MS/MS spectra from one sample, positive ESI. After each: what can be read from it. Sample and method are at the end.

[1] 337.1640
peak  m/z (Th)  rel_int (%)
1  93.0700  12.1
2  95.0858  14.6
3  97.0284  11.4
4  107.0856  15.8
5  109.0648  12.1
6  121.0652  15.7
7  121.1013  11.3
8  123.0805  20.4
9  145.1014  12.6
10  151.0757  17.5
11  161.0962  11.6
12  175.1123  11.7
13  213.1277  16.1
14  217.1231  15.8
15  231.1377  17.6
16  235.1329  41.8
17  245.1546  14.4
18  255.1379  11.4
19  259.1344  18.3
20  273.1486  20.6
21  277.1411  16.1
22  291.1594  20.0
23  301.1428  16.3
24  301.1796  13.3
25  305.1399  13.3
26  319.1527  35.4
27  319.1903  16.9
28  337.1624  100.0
Mass differences fit H2O to 319.1527, 2 H2O to 301.1428, CH2O2 to 291.1594, CH2O2 + H2O to 273.1486. Low-mass fragments fit 151.0757 C9H11O2+, 145.1014 C11H13+, 121.0652 C8H9O+, 107.0856 C8H11+, 95.0858 C7H11+. Formula: undetermined. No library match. Elutes at 7.3 min.

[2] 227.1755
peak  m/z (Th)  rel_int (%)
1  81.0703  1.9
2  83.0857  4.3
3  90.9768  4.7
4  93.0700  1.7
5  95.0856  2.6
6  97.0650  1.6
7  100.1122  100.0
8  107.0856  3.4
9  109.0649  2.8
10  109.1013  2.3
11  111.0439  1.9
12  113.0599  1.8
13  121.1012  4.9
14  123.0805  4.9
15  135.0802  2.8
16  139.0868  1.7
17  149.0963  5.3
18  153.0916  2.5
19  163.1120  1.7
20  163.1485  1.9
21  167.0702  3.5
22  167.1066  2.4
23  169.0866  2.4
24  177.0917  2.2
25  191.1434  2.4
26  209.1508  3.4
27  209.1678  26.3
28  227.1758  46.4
Main product ions: 149.0963 C10H13O+, 121.1012 C9H13+, 100.1122 C6H14N+, 83.0857 C6H11+. C12H23N2O2+; most likely C12H22N2O2 as [M+H]+. No structure assigned. Elutes at 7.3 min.
Possible structures for C12H22N2O2 [M+H]+ (probability): 1,8-diazacyclotetradecane-2,7-dione, O=C1CCCCC(=O)NCCCCCCN1, p=0.47; other, p=0.53

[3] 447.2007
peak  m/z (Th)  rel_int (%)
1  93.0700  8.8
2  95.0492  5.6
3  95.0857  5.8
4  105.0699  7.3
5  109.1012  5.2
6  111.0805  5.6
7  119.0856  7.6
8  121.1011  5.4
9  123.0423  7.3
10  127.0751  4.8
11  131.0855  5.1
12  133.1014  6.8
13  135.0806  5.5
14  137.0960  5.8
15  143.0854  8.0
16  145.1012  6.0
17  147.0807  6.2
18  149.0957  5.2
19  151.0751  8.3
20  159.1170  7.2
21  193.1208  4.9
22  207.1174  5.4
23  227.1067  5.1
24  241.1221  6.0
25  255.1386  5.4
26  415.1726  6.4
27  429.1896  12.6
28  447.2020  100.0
Mass differences fit H2O to 429.1896. Ion formula probably C24H31O8+. A better scan would help confirm this. Elutes at 7.4 min.

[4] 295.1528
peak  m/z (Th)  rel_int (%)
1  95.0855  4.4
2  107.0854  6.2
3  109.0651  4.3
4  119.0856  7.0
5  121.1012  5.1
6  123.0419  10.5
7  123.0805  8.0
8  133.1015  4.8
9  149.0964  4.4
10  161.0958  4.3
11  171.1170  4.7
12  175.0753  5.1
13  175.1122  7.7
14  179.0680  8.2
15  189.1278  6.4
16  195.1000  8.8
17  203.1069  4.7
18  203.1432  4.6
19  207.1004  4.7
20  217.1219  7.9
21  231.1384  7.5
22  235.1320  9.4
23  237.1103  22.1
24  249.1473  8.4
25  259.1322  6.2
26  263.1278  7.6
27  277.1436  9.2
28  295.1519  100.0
Mass differences fit 2 H2O to 259.1322, CH2O2 to 249.1473, C2H4O2 to 235.1320. Ion formula probably C14H24NaO5+. A better scan would help confirm this. Elutes at 7.4 min.

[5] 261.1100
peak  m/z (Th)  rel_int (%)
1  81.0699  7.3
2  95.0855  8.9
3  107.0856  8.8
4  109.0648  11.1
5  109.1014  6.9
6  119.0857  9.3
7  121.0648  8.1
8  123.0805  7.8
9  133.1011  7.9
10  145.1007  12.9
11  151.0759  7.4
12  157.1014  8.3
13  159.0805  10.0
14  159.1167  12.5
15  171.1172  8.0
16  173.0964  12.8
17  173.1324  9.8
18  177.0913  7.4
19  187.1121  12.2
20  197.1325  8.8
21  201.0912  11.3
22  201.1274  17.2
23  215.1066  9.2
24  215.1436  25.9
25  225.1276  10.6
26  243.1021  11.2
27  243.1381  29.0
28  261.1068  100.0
Low-mass fragments fit 159.1167 C12H15+, 119.0857 C9H11+, 109.0648 C7H9O+, 107.0856 C8H11+, 95.0855 C7H11+. Formula: undetermined. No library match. Elutes at 7.4 min.

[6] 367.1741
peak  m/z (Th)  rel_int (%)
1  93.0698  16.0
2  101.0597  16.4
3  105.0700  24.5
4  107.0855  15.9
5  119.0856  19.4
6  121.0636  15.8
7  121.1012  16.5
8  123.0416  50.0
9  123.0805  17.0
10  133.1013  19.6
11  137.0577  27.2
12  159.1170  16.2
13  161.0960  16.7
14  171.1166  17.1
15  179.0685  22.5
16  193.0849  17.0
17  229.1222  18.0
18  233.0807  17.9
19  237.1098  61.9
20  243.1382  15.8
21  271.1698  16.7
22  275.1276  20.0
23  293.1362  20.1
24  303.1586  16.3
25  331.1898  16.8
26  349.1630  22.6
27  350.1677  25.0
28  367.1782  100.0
Mass differences fit H2O to 349.1630, CH2O2 + H2O to 303.1586. Low-mass fragments fit 171.1166 C13H15+, 133.1013 C10H13+, 121.1012 C9H13+, 119.0856 C9H11+, 105.0700 C8H9+. Candidate ion formulas, none certain: C17H28NaO7+ 0.09. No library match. Elutes at 7.5 min.

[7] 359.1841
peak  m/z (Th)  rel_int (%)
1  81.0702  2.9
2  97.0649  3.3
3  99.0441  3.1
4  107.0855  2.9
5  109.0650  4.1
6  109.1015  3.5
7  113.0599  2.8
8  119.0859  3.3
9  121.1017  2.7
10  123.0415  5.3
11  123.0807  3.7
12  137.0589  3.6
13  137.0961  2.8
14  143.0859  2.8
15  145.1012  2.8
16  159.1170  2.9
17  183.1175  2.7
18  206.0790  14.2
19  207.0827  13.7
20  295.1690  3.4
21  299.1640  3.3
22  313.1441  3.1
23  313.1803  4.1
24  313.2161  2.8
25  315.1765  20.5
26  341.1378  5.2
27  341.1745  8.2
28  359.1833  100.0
Mass differences fit H2O to 341.1745, C2H4O2 to 299.1640, CH2O2 + H2O to 295.1690. Ion formula C19H28NaO5+; adduct and structure open. This ion alone may not settle the call. Elutes at 7.5 min.

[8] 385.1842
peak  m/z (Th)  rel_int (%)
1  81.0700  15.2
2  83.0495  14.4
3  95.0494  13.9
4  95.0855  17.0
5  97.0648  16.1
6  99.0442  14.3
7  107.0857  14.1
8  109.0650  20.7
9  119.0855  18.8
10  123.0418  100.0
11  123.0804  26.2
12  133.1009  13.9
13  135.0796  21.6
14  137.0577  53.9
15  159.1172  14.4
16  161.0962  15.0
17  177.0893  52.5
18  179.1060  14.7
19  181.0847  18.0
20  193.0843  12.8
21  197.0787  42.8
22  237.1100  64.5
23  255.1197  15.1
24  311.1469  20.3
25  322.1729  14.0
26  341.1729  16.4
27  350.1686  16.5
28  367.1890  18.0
Ion formula probably C17H30NaO8+. This ion alone may not settle the call. Elutes at 7.5 min.

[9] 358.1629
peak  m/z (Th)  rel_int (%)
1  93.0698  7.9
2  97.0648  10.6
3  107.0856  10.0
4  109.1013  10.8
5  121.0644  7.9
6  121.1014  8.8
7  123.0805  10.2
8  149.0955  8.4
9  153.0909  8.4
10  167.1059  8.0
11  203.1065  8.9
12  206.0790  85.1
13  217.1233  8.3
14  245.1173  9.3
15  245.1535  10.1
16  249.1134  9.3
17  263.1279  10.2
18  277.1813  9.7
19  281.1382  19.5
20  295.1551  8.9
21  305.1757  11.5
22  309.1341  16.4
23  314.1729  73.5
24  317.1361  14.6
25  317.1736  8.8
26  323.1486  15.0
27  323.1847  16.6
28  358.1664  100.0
Mass differences fit CO2 to 314.1729. Low-mass fragments fit 121.1014 C9H13+, 109.1013 C8H13+, 107.0856 C8H11+, 97.0648 C6H9O+, 93.0698 C7H9+. Formula: undetermined. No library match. Elutes at 7.5 min.

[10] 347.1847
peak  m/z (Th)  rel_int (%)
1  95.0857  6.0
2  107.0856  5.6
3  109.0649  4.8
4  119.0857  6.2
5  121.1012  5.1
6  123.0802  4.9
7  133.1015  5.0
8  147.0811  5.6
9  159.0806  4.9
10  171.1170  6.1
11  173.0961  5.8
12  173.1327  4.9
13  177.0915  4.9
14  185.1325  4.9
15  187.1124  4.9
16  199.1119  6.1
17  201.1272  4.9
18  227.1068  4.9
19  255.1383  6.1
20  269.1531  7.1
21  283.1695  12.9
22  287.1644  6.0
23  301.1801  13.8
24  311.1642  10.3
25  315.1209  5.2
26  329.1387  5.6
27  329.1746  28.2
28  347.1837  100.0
Mass differences fit H2O to 329.1746, 2 H2O to 311.1642, CH2O2 to 301.1801, CH2O2 + H2O to 283.1695. Assigned ions: 329.1746 C20H25O4+, 311.1642 C20H23O3+, 301.1801 C19H25O3+, 283.1695 C19H23O2+, 269.1531 C18H21O2+, 119.0857 C9H11+. Ion formula probably C20H27O5+. Elutes at 7.6 min.

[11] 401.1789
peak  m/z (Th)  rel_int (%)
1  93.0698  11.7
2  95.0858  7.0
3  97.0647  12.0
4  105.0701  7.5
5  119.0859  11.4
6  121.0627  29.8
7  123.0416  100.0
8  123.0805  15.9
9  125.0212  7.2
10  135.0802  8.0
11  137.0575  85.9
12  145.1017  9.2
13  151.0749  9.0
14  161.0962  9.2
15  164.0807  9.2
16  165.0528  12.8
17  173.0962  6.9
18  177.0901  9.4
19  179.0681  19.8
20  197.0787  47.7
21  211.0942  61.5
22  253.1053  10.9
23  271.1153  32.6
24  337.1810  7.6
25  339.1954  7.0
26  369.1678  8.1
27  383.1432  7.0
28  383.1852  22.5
C17H30NaO9+; most likely C17H30O9 as [M+Na]+. No structure assigned. A better scan would help confirm this. Elutes at 7.6 min.

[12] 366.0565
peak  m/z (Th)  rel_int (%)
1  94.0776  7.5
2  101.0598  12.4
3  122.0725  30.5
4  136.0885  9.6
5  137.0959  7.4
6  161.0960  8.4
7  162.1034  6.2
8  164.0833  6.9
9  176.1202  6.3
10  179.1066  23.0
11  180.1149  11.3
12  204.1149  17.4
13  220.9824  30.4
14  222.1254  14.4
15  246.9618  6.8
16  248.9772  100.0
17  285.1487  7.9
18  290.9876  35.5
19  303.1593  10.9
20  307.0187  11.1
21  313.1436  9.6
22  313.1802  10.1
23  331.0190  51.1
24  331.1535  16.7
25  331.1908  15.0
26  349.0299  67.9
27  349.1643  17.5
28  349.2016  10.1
Mass differences fit NH3 to 349.0299, H2O + NH3 to 331.0190. Low-mass fragments fit 137.0959 C9H13O+, 101.0598 C5H9O2+. Candidate ion formulas, none certain: C17H17ClNO4S+ 0.36; C10H18NNaO10P+ 0.28. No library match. Elutes at 7.7 min.

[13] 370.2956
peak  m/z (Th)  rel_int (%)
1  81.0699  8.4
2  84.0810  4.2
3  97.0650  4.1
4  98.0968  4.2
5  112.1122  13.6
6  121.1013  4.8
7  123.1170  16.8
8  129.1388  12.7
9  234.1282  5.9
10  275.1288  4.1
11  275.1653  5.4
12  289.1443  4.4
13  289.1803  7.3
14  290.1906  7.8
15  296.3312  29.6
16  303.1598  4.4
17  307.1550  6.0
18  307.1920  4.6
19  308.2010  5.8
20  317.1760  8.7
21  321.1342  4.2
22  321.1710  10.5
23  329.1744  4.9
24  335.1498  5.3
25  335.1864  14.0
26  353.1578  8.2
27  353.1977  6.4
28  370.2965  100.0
Ion formula C21H40NO4+; adduct and structure open. A better scan would help confirm this. Elutes at 7.7 min.

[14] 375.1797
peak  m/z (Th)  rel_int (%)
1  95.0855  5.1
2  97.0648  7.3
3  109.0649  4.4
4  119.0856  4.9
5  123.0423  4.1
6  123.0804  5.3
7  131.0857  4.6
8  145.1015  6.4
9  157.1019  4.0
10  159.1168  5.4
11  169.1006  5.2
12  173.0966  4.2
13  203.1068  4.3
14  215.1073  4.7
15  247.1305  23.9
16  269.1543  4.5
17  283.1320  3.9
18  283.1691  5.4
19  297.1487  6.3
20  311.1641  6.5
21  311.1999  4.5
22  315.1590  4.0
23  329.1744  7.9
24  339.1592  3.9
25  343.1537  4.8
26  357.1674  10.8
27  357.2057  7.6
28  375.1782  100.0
Mass differences fit CH4O to 343.1537, CH2O2 to 329.1744, C2H4O2 to 315.1590, CH2O2 + H2O to 311.1641. Low-mass fragments fit 159.1168 C12H15+, 145.1015 C11H13+, 119.0856 C9H11+, 97.0648 C6H9O+, 95.0855 C7H11+. Formula: undetermined. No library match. Elutes at 7.7 min.

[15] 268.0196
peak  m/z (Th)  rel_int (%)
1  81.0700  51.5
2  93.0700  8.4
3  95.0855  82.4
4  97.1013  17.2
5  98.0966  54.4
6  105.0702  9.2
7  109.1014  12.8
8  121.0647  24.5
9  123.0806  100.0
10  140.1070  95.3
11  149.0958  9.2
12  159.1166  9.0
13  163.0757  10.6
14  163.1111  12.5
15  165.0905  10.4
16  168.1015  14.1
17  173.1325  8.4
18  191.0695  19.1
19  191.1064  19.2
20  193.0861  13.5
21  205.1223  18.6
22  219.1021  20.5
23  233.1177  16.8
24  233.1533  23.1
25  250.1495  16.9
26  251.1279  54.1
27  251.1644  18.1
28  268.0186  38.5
Formula: undetermined. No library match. Elutes at 7.7 min.

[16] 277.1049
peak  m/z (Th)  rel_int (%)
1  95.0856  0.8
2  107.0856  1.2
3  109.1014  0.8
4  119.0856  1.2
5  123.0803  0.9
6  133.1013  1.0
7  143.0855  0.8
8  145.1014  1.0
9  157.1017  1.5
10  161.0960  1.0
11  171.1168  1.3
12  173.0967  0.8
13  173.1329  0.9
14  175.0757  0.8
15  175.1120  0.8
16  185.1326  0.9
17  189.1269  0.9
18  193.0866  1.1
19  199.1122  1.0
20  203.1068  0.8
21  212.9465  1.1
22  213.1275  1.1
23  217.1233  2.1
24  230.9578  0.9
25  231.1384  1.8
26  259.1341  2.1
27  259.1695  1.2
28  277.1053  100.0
Assigned ions: 157.1017 C12H13+, 119.0856 C9H11+, 107.0856 C8H11+. Ion formula probably C13H18NaO5+. Elutes at 7.7 min.

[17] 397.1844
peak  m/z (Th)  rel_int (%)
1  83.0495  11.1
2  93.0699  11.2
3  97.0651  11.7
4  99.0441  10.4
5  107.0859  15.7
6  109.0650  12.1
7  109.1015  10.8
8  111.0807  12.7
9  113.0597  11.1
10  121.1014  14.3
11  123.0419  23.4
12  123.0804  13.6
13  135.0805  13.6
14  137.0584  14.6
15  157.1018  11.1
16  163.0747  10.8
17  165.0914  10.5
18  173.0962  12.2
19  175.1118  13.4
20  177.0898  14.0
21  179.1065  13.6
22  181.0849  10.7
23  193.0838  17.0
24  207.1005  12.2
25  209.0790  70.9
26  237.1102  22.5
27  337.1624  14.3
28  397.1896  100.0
Mass differences fit C2H4O2 to 337.1624. Low-mass fragments fit 135.0805 C9H11O+, 121.1014 C9H13+, 111.0807 C7H11O+, 109.0650 C7H9O+, 107.0859 C8H11+. Candidate ion formulas, none certain: C18H30NaO8+ 0.11. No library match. Elutes at 7.7 min.

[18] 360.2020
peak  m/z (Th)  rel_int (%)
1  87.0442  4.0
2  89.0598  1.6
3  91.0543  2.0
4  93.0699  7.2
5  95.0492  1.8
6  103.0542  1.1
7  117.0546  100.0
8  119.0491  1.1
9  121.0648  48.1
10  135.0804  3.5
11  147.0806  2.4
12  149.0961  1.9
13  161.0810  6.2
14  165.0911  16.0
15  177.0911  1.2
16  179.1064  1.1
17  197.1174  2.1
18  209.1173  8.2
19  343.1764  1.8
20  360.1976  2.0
Peaks explained: 165.0911 C10H13O2+, 121.0648 C8H9O+, 117.0546 C5H9O3+. Likely COC(=O)COCCOCCOCCOCCOc1ccccc1 (C17H26O7, [M+NH4]+). Likely class: Phenol ethers. Elutes at 7.8 min.
Possible structures for C17H26O7 [M+NH4]+ (probability): COC(=O)COCCOCCOCCOCCOc1ccccc1, p=0.72; other, p=0.28

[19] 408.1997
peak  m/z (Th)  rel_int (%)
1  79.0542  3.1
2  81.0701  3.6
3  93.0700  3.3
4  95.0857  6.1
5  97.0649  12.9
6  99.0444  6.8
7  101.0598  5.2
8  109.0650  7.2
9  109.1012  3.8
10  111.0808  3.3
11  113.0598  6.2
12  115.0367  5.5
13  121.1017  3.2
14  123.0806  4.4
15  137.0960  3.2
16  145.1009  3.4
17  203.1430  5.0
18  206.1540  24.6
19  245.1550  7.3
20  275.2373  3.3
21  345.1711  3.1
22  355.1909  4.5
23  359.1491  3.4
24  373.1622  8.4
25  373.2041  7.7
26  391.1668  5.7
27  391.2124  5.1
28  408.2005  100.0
Mass differences fit H2O + NH3 to 373.1622. C19H31NNaO7+; most likely C19H31NO7 as [M+Na]+. No structure assigned. This ion alone may not settle the call. Elutes at 7.8 min.

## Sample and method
Source given for the study: environmental samples
Acquired on: Q Exactive
Run details: material: seawater dissolved organic matter extract; setting: dark incubation experiment; extract: PPL solid-phase extraction, methanol eluate
Study: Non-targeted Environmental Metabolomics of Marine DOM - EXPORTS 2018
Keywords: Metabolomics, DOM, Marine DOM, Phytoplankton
